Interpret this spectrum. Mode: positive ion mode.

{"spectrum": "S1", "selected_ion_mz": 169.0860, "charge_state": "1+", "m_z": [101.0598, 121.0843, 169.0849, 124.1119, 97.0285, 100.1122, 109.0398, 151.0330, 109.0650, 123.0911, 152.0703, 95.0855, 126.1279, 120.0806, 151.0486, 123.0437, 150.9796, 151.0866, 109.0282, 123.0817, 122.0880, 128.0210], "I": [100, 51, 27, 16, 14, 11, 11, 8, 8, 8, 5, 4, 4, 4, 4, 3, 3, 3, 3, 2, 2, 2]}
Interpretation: Likely formula C9H12O3 ([M+H]+, ion C9H13O3+). Eluted at 31 s.
Peak assignments: 95.0855 = C7H11+ | 97.0285 = C5H5O2+ | 101.0598 = C5H9O2+ | 109.0650 = C7H9O+ | 169.0849 = precursor

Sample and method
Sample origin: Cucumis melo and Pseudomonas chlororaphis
MS platform: Q Exactive
Preparation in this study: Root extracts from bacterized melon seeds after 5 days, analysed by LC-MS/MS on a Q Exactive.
Strain: FZB42
Time: 5 days
Material: seed root
Setting: root position: inicio
Study: Bacterized roots 3
